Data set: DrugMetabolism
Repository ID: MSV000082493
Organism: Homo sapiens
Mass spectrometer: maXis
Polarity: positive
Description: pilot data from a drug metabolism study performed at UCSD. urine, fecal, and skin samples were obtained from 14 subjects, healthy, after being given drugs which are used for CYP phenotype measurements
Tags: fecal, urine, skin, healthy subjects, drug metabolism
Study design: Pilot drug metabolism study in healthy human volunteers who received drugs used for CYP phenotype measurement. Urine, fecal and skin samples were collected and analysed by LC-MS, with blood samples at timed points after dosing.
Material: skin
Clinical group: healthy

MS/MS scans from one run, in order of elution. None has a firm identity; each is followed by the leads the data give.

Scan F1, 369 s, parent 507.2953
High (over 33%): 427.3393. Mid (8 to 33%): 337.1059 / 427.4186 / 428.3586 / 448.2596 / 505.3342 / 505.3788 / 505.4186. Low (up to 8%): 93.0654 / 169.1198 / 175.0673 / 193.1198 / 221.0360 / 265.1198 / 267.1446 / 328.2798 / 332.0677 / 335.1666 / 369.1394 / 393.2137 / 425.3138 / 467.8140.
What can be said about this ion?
Tentatively CCCCCCCCCCCCCCCOCCOCCOCCOCCOS(=O)(=O)O or a related isomer (C23H48O8S, [M+Na]+). This scan alone may not settle the call. (p = 0.62).
Ranked candidates for C23H48O8S [M+Na]+: CCCCCCCCCCCCCCCOCCOCCOCCOCCOS(=O)(=O)O 0.62; not listed 0.38
Peak formulas, by exact mass: m/z 267.1446 C11H23O7+; m/z 335.1666 C13H28NaO8+; m/z 427.3393 C23H48NaO5+ loss of SO3

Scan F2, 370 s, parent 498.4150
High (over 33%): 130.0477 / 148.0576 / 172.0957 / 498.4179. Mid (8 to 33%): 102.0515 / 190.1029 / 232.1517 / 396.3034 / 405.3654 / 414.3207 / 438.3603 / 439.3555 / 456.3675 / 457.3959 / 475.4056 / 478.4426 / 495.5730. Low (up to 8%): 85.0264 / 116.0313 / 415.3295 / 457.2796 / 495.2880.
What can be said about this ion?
Ion formula probably C29H56NO5+. (p = 0.83).
Peak formulas, by exact mass: m/z 85.0264 C4H5O2+; m/z 130.0477 C5H8NO3+; m/z 172.0957 C8H14NO3+; m/z 232.1517 C11H22NO4+; m/z 414.3207 C23H44NO5+ loss of C6H12; m/z 438.3603 C26H48NO4+ loss of C3H8O; m/z 456.3675 C26H50NO5+ loss of C3H6; m/z 498.4179 C29H56NO5+ (precursor)

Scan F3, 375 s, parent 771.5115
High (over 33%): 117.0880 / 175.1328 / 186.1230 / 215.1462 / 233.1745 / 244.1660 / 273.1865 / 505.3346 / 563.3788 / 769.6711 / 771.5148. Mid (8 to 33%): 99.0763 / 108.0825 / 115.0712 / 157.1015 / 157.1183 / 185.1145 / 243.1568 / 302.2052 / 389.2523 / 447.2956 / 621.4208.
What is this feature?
Unknown.

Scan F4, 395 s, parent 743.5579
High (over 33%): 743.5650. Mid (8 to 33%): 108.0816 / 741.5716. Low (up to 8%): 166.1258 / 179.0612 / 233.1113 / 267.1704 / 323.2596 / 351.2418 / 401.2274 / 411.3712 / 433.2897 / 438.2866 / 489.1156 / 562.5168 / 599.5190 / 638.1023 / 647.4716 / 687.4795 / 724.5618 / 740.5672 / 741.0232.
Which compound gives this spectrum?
Fragments with one fitting formula: 108.0816 C7H10N+.

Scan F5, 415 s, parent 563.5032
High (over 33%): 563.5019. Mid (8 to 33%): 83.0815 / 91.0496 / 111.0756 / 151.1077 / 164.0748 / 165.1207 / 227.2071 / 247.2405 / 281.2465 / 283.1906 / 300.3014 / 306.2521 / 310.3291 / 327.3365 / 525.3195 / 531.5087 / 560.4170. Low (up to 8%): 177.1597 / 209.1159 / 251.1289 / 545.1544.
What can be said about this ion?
Ion formula probably C36H67O4+. This scan alone may not settle the call.

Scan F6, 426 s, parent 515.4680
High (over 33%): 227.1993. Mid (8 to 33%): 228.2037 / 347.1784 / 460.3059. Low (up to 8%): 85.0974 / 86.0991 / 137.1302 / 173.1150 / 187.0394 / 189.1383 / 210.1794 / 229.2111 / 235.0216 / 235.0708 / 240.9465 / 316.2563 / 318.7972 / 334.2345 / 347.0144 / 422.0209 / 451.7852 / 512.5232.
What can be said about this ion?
Tentative formulas, best first: C31H63O5+ 0.21.

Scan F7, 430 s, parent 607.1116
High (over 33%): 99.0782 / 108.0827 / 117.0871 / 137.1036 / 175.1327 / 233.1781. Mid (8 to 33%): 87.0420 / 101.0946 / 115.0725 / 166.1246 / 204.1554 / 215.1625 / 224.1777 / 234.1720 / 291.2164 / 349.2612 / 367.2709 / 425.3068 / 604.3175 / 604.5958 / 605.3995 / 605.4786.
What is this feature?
Fragments with one fitting formula: 87.0420 C4H7O2+.

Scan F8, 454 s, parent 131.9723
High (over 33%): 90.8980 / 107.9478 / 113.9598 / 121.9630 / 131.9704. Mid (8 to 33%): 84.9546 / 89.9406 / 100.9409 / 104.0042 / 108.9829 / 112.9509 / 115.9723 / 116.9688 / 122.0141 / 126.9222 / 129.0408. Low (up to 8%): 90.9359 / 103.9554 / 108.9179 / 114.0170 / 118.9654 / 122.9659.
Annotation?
Reads as inorganic or metal-containing ion. This scan alone may not settle the call. (p = 0.78)
